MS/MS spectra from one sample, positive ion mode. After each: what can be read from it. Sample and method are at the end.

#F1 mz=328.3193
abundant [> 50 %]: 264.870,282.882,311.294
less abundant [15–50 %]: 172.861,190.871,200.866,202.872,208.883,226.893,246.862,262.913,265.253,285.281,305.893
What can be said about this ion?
Tentative composition C20H42NO2+. Much of the strong signal is not assigned to this ion. Observed at 14.9 min.

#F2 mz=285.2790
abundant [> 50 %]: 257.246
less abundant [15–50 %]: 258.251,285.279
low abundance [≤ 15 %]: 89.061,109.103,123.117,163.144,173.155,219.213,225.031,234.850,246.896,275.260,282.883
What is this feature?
[M+H]+ of C18H36O2; a weak lead is ethyl hexadecanoate, CCCCCCCCCCCCCCCC(=O)OCC or something close to it. Likely class: Fatty Acyls. Observed at 15.0 min.
Structure candidates for C18H36O2 [M+H]+, most likely first: ethyl hexadecanoate, CCCCCCCCCCCCCCCC(=O)OCC: 58% | other: 42%

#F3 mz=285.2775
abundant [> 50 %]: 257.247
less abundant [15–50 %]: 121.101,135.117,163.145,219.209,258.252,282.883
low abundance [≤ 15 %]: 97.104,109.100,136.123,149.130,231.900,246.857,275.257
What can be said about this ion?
Main product ions: 257.247 C16H33O2+, 219.209 C16H27+, 135.117 C10H15+. [M+H]+ of C18H36O2; a weak lead is ethyl hexadecanoate, CCCCCCCCCCCCCCCC(=O)OCC or something close to it. Likely class: Fatty Acyls. Observed at 15.0 min.
Structure candidates for C18H36O2 [M+H]+, most likely first: ethyl hexadecanoate, CCCCCCCCCCCCCCCC(=O)OCC: 58% | Palmityl acetate, CCCCCCCCCCCCCCCCOC(C)=O: 5% | other: 37%

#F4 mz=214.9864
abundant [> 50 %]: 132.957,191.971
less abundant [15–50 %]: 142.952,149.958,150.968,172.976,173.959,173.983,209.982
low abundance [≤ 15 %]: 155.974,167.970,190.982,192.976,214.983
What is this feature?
Likely inorganic or metal-containing ion. Observed at 14.9 min.

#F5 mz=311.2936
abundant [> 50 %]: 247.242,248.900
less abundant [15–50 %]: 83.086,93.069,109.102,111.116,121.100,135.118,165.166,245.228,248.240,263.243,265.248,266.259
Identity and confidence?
Fragments: 247.242 C18H31+, 111.116 C8H15+. Probably FA 18:1 ethyl ester, C20H38O2, as [M+H]+. Observed at 14.9 min.

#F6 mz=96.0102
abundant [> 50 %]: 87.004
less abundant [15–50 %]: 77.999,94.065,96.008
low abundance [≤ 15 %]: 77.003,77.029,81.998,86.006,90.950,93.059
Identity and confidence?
Mass differences fit H2O to 77.999. Observed at 15.0 min.

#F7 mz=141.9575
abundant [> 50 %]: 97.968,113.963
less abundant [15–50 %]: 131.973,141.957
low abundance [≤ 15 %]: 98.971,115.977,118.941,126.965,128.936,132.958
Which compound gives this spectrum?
Likely inorganic or metal-containing ion. Observed at 14.9 min.

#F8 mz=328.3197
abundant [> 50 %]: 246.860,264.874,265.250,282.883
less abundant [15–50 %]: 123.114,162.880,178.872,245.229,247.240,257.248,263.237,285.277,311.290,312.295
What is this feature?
Tentative composition C20H42NO2+. Much of the strong signal is not assigned to this ion. Observed at 15.0 min.

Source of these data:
Sample origin: Mus musculus
Instrument: maXis
Preparation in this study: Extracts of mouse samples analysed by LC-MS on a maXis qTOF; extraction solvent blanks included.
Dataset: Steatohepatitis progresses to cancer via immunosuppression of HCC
